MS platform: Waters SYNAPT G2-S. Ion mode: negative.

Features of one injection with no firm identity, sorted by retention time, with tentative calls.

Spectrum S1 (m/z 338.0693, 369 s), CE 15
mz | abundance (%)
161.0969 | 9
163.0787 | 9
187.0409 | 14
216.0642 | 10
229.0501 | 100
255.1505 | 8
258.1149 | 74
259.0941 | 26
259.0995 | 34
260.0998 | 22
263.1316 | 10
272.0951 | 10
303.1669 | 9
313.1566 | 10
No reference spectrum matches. Candidate ion formulas, none certain: C15H16NO6S- (59% of fragment height). The first would be C15H17NO6S as [M-H]-. If C15H16NO6S-: fragment formulas: 272.0951 C15H14NO4-, 259.0995 C15H15O4-, 258.1149 C15H16NO3-, 229.0501 C13H9O4-, 187.0409 C11H7O3-, 161.0969 C11H13O-. Neutral losses: SO3 to 258.1149.

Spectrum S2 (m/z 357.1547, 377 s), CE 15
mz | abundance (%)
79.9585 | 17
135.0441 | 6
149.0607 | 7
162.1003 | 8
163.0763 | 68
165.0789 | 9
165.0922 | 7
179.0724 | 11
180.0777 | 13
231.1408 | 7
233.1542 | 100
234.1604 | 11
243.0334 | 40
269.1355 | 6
Tentative composition C17H25O8-. This ion alone may not settle the call. The spectrum may be mixed.
Fragment ions: 233.1542 C15H21O2-; 231.1408 C15H19O2-; 179.0724 C10H11O3-; 165.0922 C10H13O2-; 163.0763 C10H11O2-; 149.0607 C9H9O2-; 135.0441 C8H7O2-

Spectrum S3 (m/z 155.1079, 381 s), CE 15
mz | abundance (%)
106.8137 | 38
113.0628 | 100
Tentative composition C9H15O2-. This ion alone may not settle the call. Much of the strong signal is not assigned to this ion.

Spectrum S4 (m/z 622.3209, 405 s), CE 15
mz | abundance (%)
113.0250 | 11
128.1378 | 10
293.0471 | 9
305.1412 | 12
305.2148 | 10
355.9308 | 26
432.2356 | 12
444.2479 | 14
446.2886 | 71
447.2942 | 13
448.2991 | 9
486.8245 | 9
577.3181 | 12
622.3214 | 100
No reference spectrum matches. Formula: undetermined. Neutral losses: C6H8O6 to 446.2886. Fragments with one fitting formula: 113.0250 C5H5O3-.

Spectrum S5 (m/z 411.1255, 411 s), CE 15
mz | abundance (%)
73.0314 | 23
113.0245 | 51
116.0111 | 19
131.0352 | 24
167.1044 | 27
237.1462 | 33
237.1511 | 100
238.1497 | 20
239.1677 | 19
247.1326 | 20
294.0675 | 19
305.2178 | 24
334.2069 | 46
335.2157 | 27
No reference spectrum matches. Formula: undetermined. Fragments with one fitting formula: 113.0245 C5H5O3-.

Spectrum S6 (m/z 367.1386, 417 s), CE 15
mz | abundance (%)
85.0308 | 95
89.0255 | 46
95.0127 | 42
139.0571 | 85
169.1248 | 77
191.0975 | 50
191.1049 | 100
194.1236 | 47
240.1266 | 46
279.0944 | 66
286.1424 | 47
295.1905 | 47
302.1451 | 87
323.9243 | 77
Tentative composition C16H24NaO8-. This ion alone may not settle the call. Much of the strong signal is not assigned to this ion.

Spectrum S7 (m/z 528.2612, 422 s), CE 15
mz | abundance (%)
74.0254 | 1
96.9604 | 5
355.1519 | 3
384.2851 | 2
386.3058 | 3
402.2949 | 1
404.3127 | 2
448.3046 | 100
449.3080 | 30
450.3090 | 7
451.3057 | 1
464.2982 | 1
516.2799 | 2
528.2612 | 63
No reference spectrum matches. Candidate ion formulas, none certain: C26H44NO6P2- (79% of fragment height). Neutral losses: SO3 to 448.3046.

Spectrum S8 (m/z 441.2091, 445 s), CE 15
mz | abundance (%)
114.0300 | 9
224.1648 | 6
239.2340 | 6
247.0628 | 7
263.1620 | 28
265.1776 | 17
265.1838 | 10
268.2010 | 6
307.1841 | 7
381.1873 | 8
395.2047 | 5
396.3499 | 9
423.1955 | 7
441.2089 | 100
Composition C20H34NaO9-; not identified further. This ion alone may not settle the call.

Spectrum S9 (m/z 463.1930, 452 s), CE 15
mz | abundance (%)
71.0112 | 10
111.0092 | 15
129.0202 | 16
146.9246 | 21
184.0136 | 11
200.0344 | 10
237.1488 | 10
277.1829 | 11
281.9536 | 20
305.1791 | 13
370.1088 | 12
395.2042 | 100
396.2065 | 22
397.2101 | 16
Tentative composition C22H32NaO9-. This ion alone may not settle the call.
Fragment ions: 277.1829 C17H25O3-; 129.0202 C5H5O4-; 111.0092 C5H3O3-; 71.0112 CH4NaO2-

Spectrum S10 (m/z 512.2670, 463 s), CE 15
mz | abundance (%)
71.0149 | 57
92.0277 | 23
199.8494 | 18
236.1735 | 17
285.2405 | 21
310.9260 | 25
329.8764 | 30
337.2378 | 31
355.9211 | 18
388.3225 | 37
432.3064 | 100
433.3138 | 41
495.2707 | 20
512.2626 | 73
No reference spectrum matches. Formula: undetermined. Fragments with one fitting formula: 71.0149 C3H3O2-.

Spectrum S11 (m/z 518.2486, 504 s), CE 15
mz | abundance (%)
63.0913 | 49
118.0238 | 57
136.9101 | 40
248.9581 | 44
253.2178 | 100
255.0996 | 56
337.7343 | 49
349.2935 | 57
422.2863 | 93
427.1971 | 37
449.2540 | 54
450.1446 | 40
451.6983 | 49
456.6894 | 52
Tentative composition C22H42NNaO9P-. This ion alone may not settle the call.

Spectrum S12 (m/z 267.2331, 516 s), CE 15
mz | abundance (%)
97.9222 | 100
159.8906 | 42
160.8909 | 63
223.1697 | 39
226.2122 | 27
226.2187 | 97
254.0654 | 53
Tentative composition C17H31O2-. Much of the strong signal is not assigned to this ion.

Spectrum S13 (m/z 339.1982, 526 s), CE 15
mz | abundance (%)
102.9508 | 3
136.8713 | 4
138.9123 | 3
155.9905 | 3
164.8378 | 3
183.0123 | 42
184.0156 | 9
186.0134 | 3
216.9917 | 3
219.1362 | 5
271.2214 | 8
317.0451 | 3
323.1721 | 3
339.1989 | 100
Ion C19H31O3S-, likely [M-H]- of C19H32O3S; structure open. Likely class: Benzene and substituted derivatives. This scan alone may not settle the call.
Fragment ions: 339.1989 C19H31O3S- (precursor); 183.0123 C8H7O3S-
Ranked candidates for C19H32O3S [M-H]-: 29% 4-tridecylbenzenesulfonic acid, CCCCCCCCCCCCCc1ccc(S(=O)(=O)O)cc1; 3% 4-tridecan-3-ylbenzenesulfonic acid, CCCCCCCCCCC(CC)c1ccc(S(=O)(=O)O)cc1; 3% 3-tridecylbenzenesulfonic acid, CCCCCCCCCCCCCc1cccc(S(=O)(=O)O)c1; 65% other

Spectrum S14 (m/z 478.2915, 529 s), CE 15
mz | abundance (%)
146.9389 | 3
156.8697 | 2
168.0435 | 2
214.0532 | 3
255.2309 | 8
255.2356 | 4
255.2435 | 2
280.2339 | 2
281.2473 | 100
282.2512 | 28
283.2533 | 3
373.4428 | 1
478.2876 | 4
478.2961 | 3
A weak lead: LPE 18:1, C23H46NO7P, [M-H]-. This scan alone may not settle the call.
Fragment ions: 478.2961 C23H45NO7P- (precursor); 281.2473 C18H33O2-

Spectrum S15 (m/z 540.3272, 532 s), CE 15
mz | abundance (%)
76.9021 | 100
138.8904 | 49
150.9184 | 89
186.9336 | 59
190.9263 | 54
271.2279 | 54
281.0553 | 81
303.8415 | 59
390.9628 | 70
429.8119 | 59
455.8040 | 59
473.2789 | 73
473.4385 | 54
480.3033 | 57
Composition C25H51NO9P-; not identified further. This scan alone may not settle the call. Much of the strong signal is not assigned to this ion.

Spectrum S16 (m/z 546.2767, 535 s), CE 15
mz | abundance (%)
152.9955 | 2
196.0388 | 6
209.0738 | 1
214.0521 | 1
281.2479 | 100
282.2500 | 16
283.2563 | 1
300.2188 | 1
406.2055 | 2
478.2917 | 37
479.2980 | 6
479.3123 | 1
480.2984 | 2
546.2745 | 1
A weak lead: LPE 18:1, C23H46NO7P, [M-H+HCOONa]-. This ion alone may not settle the call.

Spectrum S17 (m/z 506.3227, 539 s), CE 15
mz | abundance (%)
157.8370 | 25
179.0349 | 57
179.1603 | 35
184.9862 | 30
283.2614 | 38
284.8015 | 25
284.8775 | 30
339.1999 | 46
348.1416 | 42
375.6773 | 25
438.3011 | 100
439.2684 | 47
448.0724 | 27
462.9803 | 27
Tentative composition C25H49NO7P-. This ion alone may not settle the call. Much of the strong signal is not assigned to this ion.
